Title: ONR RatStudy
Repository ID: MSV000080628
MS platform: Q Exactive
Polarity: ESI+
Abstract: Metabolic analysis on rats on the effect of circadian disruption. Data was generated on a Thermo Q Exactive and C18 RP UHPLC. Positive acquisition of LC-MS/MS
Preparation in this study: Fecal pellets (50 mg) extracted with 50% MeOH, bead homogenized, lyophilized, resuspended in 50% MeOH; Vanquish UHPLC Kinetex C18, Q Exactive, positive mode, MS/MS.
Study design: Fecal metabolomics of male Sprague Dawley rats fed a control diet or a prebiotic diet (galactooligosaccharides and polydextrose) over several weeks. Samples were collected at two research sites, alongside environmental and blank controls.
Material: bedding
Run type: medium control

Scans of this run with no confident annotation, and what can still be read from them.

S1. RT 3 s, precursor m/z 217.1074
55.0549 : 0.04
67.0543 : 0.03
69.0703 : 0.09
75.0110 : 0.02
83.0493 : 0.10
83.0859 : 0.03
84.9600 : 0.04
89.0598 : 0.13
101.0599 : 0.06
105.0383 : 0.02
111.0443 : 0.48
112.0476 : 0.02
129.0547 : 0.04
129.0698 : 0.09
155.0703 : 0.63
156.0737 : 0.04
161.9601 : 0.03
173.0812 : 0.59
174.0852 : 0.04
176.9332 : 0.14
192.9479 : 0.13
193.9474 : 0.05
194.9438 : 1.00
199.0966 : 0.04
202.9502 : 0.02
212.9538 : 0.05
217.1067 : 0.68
Ion formula probably C10H17O5+. This scan alone may not settle the call.
Peak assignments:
69.0703 C5H9+
83.0493 C5H7O+
89.0598 C4H9O2+
101.0599 C5H9O2+
111.0443 C6H7O2+
129.0547 C6H9O3+ (loss of C4H8O2)
155.0703 C8H11O3+ (loss of C2H6O2)
173.0812 C8H13O4+ (loss of C2H4O)
199.0966 C10H15O4+ (loss of H2O)
217.1067 C10H17O5+ (precursor)

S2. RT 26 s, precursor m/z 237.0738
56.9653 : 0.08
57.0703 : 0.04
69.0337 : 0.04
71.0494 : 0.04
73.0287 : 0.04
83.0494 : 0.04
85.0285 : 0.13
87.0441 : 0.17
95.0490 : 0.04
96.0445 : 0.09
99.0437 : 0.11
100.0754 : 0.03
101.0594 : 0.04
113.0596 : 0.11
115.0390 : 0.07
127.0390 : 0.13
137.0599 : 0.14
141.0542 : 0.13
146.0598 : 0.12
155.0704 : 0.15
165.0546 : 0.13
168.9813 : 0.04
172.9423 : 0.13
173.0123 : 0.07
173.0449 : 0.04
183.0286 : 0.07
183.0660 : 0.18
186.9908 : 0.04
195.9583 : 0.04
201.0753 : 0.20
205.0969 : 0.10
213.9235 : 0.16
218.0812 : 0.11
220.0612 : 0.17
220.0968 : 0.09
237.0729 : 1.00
Fragments with one fitting formula: 115.0390 C5H7O3+, 87.0441 C4H7O2+, 85.0285 C4H5O2+, 73.0287 C3H5O2+, 57.0703 C4H9+.

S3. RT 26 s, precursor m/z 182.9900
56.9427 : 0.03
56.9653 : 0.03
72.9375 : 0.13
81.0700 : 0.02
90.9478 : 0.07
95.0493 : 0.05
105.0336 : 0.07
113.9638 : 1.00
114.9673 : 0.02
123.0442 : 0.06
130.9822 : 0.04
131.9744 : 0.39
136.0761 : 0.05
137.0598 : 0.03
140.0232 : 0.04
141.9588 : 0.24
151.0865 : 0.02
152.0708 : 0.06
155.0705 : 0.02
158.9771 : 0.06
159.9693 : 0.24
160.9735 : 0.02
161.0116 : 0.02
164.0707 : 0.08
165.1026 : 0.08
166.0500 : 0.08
Likely inorganic or metal-containing ion.

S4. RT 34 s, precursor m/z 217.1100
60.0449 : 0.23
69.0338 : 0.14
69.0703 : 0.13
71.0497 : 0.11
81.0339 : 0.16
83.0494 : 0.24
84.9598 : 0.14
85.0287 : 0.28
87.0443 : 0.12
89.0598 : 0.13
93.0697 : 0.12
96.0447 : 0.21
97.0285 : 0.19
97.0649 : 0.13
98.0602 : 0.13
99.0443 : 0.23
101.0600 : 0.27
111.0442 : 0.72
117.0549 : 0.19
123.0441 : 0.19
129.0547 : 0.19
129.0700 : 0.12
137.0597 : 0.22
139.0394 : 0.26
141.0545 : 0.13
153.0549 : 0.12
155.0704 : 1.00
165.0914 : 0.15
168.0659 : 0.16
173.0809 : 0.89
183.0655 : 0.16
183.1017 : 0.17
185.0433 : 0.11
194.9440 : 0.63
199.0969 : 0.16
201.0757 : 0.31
Fragments with one fitting formula: 93.0697 C7H9+, 81.0339 C5H5O+, 71.0497 C4H7O+, 69.0703 C5H9+, 60.0449 C2H6NO+.

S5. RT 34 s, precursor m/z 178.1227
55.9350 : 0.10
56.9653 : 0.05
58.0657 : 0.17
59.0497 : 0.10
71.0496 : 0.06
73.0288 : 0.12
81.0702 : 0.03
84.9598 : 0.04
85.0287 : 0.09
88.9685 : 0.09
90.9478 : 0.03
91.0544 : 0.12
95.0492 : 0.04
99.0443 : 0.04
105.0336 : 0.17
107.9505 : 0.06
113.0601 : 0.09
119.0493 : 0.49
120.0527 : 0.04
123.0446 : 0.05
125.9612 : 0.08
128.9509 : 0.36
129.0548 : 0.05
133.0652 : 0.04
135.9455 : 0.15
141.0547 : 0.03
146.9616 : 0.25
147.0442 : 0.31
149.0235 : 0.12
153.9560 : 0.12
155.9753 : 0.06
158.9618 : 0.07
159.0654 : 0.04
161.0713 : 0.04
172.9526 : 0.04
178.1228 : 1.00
[M]+ of C11H16NO; best candidate, uncertain: trimethyl(phenacyl)azanium, C[N+](C)(C)CC(=O)c1ccccc1.

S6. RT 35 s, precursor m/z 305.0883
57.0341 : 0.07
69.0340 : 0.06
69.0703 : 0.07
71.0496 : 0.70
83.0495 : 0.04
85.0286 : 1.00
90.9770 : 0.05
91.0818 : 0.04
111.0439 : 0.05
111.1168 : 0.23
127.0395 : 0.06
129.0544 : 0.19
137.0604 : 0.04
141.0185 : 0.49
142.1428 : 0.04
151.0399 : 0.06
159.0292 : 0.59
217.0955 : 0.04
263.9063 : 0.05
Likely formula C12H16O9 ([M+H]+, ion C12H17O9+).
Peak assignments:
57.0341 C3H5O+
69.0340 C4H5O+
69.0703 C5H9+
71.0496 C4H7O+
83.0495 C5H7O+
85.0286 C4H5O2+
111.0439 C6H7O2+
111.1168 C8H15+
127.0395 C6H7O3+
129.0544 C6H9O3+
137.0604 C8H9O2+
141.0185 C6H5O4+
151.0399 C8H7O3+
159.0292 C6H7O5+

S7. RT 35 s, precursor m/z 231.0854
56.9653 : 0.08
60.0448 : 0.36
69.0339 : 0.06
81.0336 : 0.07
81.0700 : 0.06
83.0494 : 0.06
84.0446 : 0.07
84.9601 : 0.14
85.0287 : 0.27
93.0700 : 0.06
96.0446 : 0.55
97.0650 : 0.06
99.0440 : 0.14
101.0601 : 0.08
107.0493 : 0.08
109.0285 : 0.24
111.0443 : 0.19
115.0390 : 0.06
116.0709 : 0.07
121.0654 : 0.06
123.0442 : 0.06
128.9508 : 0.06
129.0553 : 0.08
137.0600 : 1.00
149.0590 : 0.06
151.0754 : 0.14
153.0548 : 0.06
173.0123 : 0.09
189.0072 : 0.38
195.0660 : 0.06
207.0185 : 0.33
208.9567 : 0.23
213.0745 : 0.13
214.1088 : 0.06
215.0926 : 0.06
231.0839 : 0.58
Losses from the precursor: H2O to 213.0745, C5H8O4 to 99.0440, C6H10O4 to 85.0287. Fragments with one fitting formula: 129.0553 C6H9O3+, 121.0654 C8H9O+, 115.0390 C5H7O3+, 101.0601 C5H9O2+, 93.0700 C7H9+, 85.0287 C4H5O2+, 84.0446 C4H6NO+, 81.0700 C6H9+, 69.0339 C4H5O+, 60.0448 C2H6NO+.

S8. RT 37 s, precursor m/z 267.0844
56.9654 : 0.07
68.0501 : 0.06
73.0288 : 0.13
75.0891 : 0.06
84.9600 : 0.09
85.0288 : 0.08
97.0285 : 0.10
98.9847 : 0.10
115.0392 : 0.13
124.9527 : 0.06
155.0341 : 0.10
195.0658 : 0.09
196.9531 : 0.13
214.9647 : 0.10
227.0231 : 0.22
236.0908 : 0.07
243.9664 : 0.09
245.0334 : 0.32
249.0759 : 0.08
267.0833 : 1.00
Fragments with one fitting formula: 115.0392 C5H7O3+, 85.0288 C4H5O2+, 73.0288 C3H5O2+, 68.0501 C4H6N+.

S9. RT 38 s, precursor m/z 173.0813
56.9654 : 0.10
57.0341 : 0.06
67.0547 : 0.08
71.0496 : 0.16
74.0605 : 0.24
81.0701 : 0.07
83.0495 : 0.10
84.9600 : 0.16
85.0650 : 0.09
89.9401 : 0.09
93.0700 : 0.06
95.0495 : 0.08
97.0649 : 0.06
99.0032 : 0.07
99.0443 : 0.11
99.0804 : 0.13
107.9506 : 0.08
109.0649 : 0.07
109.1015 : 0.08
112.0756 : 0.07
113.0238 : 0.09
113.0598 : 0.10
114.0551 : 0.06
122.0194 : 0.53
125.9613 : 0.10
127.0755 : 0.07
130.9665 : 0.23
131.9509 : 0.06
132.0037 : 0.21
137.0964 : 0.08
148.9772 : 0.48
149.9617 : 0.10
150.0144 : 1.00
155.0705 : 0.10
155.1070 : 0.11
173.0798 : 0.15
Ion formula probably C8H13O4+. This scan alone may not settle the call. Some main peaks are unassigned, so the spectrum may be mixed.

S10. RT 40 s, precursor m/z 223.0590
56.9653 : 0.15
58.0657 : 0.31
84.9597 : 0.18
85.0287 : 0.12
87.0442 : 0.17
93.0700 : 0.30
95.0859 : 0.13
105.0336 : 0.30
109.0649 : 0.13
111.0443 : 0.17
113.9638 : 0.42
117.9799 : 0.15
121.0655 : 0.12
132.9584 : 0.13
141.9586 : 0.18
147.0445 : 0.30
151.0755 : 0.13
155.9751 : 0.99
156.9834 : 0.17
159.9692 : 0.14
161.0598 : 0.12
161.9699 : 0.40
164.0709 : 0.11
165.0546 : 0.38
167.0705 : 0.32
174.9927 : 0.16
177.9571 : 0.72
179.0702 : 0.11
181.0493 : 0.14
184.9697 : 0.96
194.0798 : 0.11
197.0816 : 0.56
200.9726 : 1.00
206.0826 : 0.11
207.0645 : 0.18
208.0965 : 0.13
Ion formula probably C11H11O5+. This scan alone may not settle the call. Some main peaks are unassigned, so the spectrum may be mixed.

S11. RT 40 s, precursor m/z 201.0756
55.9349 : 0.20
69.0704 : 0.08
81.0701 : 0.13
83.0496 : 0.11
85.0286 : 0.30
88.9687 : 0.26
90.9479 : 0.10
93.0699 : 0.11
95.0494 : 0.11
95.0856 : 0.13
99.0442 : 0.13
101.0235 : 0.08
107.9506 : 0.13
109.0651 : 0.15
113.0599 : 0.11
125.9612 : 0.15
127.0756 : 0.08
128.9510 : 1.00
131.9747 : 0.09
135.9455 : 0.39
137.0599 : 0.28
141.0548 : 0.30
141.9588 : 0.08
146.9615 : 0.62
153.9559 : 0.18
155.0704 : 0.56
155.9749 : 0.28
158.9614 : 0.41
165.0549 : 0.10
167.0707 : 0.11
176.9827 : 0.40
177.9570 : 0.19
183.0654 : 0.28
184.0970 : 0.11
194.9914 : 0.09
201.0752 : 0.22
Ion formula probably C9H13O5+. This spectrum alone may not be enough to confirm it. Some main peaks are unassigned, so the spectrum may be mixed.

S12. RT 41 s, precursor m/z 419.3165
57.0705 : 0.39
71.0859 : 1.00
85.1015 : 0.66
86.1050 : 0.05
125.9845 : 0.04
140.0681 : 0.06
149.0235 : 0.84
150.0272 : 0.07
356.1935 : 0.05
Likely formula C26H42O4 ([M+H]+, ion C26H43O4+).
Ranked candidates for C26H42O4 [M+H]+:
0.30 Diisononyl phthalate, CC(C)CCCCCCOC(=O)c1ccccc1C(=O)OCCCCCCC(C)C
0.05 Bis(3,5,5-trimethylhexyl) phthalate, CC(CCOC(=O)c1ccccc1C(=O)OCCC(C)CC(C)(C)C)CC(C)(C)C
0.03 bis(2,4-dimethylheptyl) benzene-1,2-dicarboxylate, CCCC(C)CC(C)COC(=O)c1ccccc1C(=O)OCC(C)CC(C)CCC
0.62 not listed
Peak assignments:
57.0705 C4H9+
71.0859 C5H11+
85.1015 C6H13+
149.0235 C8H5O3+

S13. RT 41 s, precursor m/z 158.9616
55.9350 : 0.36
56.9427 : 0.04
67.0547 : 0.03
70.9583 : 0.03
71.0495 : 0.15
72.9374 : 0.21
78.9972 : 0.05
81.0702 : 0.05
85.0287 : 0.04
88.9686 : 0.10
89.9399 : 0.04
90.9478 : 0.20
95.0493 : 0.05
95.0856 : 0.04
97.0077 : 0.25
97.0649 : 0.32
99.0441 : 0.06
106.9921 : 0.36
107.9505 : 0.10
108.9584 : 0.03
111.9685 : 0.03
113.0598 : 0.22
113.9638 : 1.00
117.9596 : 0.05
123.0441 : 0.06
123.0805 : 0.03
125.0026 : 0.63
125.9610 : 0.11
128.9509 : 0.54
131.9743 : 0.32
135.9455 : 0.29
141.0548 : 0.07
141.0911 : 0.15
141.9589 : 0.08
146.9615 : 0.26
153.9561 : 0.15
Likely inorganic or metal-containing ion.

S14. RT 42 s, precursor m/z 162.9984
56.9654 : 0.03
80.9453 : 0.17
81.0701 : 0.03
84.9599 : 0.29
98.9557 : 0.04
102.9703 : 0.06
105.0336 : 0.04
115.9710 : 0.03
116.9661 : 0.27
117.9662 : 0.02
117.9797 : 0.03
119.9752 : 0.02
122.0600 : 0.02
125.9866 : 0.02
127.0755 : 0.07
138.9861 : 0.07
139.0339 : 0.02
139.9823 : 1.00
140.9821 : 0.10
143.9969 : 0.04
Likely inorganic or metal-containing ion.

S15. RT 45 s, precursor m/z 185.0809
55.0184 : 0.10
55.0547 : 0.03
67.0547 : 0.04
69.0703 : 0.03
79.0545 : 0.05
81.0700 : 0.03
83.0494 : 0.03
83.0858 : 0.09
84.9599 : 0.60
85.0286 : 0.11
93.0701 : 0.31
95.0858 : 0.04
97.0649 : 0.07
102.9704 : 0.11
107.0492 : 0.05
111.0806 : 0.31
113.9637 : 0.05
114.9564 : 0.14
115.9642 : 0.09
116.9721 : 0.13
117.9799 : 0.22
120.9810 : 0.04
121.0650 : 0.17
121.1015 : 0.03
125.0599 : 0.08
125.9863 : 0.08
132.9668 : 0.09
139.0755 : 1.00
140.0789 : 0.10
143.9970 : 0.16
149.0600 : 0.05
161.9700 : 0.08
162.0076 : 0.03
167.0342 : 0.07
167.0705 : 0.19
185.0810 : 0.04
Likely formula C9H12O4 ([M+H]+, ion C9H13O4+).
Peak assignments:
55.0184 C3H3O+
79.0545 C6H7+
83.0858 C6H11+
85.0286 C4H5O2+
93.0701 C7H9+ (loss of C2H4O4)
95.0858 C7H11+ (loss of C2H2O4)
97.0649 C6H9O+ (loss of C3H4O3)
107.0492 C7H7O+ (loss of C2H6O3)
111.0806 C7H11O+ (loss of C2H2O3)
121.0650 C8H9O+ (loss of CH2O2 + H2O)
125.0599 C7H9O2+ (loss of C2H4O2)
139.0755 C8H11O2+ (loss of CH2O2)
149.0600 C9H9O2+ (loss of 2 H2O)
167.0705 C9H11O3+ (loss of H2O)
185.0810 C9H13O4+ (precursor)

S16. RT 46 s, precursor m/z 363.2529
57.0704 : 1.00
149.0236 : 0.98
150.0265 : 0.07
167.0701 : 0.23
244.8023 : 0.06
Tentatively Diheptyl phthalate, CCCCCCCOC(=O)c1ccccc1C(=O)OCCCCCCC or a related isomer (C22H34O4, [M+H]+). Likely class: Benzene and substituted derivatives.
Ranked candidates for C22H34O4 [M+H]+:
0.30 Diisoheptyl phthalate, CC(C)CCCCOC(=O)c1ccccc1C(=O)OCCCCC(C)C
0.13 Diheptyl phthalate, CCCCCCCOC(=O)c1ccccc1C(=O)OCCCCCCC
0.08 bis(4,4-dimethylpentyl) benzene-1,2-dicarboxylate, CC(C)(C)CCCOC(=O)c1ccccc1C(=O)OCCCC(C)(C)C
0.05 bis(2-ethylpentyl) benzene-1,2-dicarboxylate, CCCC(CC)COC(=O)c1ccccc1C(=O)OCC(CC)CCC
0.05 bis(4-methylhexyl) benzene-1,2-dicarboxylate, CCC(C)CCCOC(=O)c1ccccc1C(=O)OCCCC(C)CC
0.39 not listed
Peak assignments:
57.0704 C4H9+
149.0236 C8H5O3+
167.0701 C9H11O3+
